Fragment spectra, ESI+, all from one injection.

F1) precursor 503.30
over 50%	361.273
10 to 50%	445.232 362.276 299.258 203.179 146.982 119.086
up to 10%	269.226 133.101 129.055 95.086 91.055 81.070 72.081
By mass alone: 133.101 C10H13+, 129.055 C6H9O3+, 119.086 C9H11+, 95.086 C7H11+, 91.055 C7H7+, 81.070 C6H9+, 72.081 C4H10N+. Elutes at 14.7 min.

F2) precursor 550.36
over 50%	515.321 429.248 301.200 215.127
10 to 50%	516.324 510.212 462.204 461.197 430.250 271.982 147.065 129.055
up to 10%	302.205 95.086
By mass alone: 129.055 C6H9O3+, 95.086 C7H11+. Elutes at 14.8 min.

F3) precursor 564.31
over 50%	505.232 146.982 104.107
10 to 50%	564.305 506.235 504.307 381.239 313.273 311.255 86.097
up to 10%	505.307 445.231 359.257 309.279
By mass alone: 104.107 C5H14NO+, 86.097 C5H12N+. Elutes at 14.8 min.

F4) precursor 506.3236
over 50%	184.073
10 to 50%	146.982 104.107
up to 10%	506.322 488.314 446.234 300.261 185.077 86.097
By mass alone: 104.107 C5H14NO+, 86.097 C5H12N+. Elutes at 14.8 min.

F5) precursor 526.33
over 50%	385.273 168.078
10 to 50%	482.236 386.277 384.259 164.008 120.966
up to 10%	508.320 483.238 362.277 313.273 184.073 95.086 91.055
By mass alone: 95.086 C7H11+, 91.055 C7H7+. Elutes at 14.8 min.

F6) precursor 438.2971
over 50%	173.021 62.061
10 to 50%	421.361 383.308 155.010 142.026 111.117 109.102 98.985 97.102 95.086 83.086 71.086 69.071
By mass alone: 111.117 C8H15+, 109.102 C8H13+, 97.102 C7H13+, 95.086 C7H11+, 83.086 C6H11+, 69.071 C5H9+. Elutes at 14.8 min.

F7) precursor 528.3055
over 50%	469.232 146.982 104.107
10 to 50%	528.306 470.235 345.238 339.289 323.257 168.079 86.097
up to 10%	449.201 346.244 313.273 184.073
By mass alone: 104.107 C5H14NO+, 86.097 C5H12N+. Elutes at 14.8 min.

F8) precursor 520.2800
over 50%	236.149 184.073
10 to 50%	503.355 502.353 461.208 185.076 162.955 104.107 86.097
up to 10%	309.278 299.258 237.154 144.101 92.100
By mass alone: 104.107 C5H14NO+, 86.097 C5H12N+. Elutes at 14.9 min.

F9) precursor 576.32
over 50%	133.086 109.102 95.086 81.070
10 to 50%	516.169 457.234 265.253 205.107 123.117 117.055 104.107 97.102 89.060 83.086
By mass alone: 133.086 C6H13O3+, 123.117 C9H15+, 117.055 C5H9O3+, 109.102 C8H13+, 104.107 C5H14NO+, 97.102 C7H13+, 95.086 C7H11+, 89.060 C4H9O2+, 83.086 C6H11+, 81.070 C6H9+. Elutes at 14.9 min.

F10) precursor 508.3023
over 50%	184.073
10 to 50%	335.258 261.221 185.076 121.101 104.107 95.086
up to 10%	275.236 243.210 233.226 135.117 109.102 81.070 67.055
By mass alone: 135.117 C10H15+, 121.101 C9H13+, 109.102 C8H13+, 104.107 C5H14NO+, 95.086 C7H11+, 81.070 C6H9+. Elutes at 14.9 min.

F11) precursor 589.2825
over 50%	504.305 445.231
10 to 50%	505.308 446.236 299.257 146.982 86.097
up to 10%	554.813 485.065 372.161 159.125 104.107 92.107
By mass alone: 104.107 C5H14NO+, 86.097 C5H12N+. Elutes at 14.9 min.

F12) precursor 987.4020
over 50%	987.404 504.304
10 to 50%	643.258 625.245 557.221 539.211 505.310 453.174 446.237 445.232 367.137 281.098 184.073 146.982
Unknown. Elutes at 14.9 min.

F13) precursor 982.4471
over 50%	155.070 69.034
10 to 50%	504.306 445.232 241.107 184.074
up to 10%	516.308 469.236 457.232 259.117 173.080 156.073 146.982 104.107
By mass alone: 104.107 C5H14NO+, 69.034 C4H5O+. Elutes at 14.9 min.

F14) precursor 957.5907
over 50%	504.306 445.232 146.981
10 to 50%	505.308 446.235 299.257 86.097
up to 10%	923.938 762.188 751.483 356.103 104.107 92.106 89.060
By mass alone: 104.107 C5H14NO+, 89.060 C4H9O2+, 86.097 C5H12N+. Elutes at 15.0 min.

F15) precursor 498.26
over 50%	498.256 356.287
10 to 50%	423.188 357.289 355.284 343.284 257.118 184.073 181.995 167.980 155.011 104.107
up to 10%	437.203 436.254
By mass alone: 104.107 C5H14NO+. Elutes at 15.0 min.

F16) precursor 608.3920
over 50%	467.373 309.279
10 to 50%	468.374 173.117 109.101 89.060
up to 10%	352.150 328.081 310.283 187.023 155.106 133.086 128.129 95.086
By mass alone: 133.086 C6H13O3+, 109.101 C8H13+, 95.086 C7H11+, 89.060 C4H9O2+. Elutes at 15.0 min.

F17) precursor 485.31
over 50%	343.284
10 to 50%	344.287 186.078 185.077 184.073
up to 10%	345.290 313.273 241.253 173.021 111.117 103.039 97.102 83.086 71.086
By mass alone: 111.117 C8H15+, 97.102 C7H13+, 83.086 C6H11+. Elutes at 15.0 min.

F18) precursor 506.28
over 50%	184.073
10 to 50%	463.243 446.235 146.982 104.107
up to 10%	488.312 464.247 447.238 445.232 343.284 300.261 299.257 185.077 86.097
By mass alone: 104.107 C5H14NO+, 86.097 C5H12N+. Elutes at 15.0 min.

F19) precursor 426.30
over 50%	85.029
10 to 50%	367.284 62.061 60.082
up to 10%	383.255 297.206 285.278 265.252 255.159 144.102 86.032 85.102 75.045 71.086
By mass alone: 85.029 C4H5O2+, 75.045 C3H7O2+. Elutes at 15.1 min.

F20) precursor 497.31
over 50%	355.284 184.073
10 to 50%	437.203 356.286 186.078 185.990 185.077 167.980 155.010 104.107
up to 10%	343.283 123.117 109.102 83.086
By mass alone: 123.117 C9H15+, 109.102 C8H13+, 104.107 C5H14NO+, 83.086 C6H11+. Elutes at 15.1 min.

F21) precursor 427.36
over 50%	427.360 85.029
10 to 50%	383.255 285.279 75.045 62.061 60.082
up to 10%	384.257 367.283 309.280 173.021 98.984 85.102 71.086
By mass alone: 85.102 C6H13+, 85.029 C4H5O2+, 75.045 C3H7O2+, 71.086 C5H11+. Elutes at 15.1 min.

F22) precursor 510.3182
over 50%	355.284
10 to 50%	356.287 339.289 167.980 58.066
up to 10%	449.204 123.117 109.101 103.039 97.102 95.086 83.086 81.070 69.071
By mass alone: 123.117 C9H15+, 109.101 C8H13+, 97.102 C7H13+, 95.086 C7H11+, 83.086 C6H11+, 81.070 C6H9+, 69.071 C5H9+. Elutes at 15.1 min.

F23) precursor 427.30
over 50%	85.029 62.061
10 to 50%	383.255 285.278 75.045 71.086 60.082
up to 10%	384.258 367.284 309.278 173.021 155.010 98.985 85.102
By mass alone: 85.102 C6H13+, 85.029 C4H5O2+, 75.045 C3H7O2+, 71.086 C5H11+, 62.061 C2H8NO+, 60.082 C3H10N+. Elutes at 15.1 min.

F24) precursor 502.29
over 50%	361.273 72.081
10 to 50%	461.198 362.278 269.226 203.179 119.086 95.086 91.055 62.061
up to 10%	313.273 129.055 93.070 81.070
By mass alone: 129.055 C6H9O3+, 119.086 C9H11+, 95.086 C7H11+, 93.070 C7H9+, 91.055 C7H7+, 81.070 C6H9+, 72.081 C4H10N+. Elutes at 15.1 min.

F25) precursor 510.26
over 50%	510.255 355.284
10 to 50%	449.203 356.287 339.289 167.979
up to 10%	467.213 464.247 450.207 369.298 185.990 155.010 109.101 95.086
By mass alone: 109.101 C8H13+, 95.086 C7H11+. Elutes at 15.1 min.

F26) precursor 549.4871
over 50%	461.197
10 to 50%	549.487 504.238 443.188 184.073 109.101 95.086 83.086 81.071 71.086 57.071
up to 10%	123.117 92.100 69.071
By mass alone: 123.117 C9H15+, 109.101 C8H13+, 95.086 C7H11+, 83.086 C6H11+, 81.071 C6H9+, 71.086 C5H11+, 69.071 C5H9+. Elutes at 15.1 min.

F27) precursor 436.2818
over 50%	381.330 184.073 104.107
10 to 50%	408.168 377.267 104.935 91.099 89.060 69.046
By mass alone: 104.107 C5H14NO+, 89.060 C4H9O2+. Elutes at 15.2 min.

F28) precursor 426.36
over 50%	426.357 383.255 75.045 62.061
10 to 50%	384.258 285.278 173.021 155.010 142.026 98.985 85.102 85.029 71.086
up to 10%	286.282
By mass alone: 85.102 C6H13+, 85.029 C4H5O2+, 75.045 C3H7O2+, 71.086 C5H11+, 62.061 C2H8NO+. Elutes at 15.2 min.

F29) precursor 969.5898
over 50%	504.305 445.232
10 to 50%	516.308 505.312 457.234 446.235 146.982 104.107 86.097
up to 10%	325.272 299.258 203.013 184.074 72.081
By mass alone: 104.107 C5H14NO+, 86.097 C5H12N+. Elutes at 15.2 min.

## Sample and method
Organism or sample type: Theonella swinhoei
Instrument: Q Exactive
Preparation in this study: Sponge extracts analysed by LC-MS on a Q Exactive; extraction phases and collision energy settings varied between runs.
Material: sponge tissue
Study: Theonella swinhoei (white chemotype)
